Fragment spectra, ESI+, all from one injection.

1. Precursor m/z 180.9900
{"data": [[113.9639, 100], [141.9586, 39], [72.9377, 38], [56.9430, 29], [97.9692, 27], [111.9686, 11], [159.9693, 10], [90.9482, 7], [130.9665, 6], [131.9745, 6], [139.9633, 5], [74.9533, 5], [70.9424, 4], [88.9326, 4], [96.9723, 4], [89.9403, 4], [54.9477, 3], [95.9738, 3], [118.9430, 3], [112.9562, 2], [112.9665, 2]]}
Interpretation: Likely inorganic or metal-containing ion. Confidence 0.80. RT 6.7 min.

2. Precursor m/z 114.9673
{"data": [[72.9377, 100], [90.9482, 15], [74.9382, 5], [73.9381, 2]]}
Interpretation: Likely inorganic or metal-containing ion. Confidence 0.80. RT 6.7 min.

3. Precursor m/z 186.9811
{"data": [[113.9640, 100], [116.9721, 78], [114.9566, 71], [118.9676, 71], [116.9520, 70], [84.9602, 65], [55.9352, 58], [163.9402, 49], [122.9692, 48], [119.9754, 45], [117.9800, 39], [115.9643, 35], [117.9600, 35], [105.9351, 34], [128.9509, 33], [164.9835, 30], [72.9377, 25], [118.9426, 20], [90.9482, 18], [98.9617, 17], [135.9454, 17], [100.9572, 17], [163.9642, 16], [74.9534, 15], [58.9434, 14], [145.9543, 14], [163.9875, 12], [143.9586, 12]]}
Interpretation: Likely inorganic or metal-containing ion. Confidence 0.80. RT 6.7 min.

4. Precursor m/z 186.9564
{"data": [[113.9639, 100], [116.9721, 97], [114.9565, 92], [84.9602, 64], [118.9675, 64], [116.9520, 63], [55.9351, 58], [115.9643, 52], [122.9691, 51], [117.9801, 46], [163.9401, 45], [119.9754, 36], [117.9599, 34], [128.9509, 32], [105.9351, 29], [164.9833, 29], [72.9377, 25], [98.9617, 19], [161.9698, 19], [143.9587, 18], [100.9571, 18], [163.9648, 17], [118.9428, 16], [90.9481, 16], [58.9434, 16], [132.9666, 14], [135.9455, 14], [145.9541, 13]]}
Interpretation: Likely inorganic or metal-containing ion. Confidence 0.80. RT 6.7 min.

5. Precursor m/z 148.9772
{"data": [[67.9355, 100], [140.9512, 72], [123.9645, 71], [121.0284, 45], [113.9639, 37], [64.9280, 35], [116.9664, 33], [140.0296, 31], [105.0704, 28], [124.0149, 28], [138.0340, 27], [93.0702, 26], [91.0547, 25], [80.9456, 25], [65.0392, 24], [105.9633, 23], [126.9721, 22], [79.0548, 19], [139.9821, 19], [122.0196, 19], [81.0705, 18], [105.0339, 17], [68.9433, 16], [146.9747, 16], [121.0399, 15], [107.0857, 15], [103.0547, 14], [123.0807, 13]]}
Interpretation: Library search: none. No confident formula. RT 6.7 min.

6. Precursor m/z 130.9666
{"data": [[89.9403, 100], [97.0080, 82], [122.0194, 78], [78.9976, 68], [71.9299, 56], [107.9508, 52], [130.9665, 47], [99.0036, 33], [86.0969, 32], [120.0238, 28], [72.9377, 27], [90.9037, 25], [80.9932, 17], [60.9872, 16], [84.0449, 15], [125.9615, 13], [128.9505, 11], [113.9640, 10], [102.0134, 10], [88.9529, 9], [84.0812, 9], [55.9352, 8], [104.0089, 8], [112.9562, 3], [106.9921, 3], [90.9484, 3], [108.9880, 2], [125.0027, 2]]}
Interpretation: Probably not a sample metabolite as such: iron adduct ion, FeC2H5NO2+. This scan alone may not settle the call. Confidence 0.95. RT 6.7 min.

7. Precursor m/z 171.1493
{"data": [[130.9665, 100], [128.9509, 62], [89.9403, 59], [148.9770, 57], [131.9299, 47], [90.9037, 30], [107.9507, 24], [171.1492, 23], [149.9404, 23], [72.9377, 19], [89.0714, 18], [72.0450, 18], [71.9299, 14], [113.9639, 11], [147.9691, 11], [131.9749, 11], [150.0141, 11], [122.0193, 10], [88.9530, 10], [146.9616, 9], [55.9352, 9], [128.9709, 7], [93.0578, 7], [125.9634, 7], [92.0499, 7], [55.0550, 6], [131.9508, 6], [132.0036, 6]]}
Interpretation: Ion formula probably C9H19N2O+. The call may need more than this one scan. Some main peaks are unassigned, so the spectrum may be mixed. RT 6.7 min.

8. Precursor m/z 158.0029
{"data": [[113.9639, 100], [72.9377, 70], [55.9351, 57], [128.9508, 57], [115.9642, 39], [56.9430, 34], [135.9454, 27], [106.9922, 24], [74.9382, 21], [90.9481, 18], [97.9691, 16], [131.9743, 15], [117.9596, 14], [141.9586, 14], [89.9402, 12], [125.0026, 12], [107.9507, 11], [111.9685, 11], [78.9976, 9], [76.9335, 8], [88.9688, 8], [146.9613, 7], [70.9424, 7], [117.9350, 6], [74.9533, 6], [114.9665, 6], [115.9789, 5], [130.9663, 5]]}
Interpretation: Likely inorganic or metal-containing ion. Confidence 0.80. RT 6.7 min.

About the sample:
Sample origin: Mus musculus
Acquired on: Q Exactive
Latitude and longitude as deposited: 35.19 N, 97.44 W
Material: heart slices
Method: C8 column, positive mode, Q Exactive
Extract: methanol-water (1:1)
Dataset: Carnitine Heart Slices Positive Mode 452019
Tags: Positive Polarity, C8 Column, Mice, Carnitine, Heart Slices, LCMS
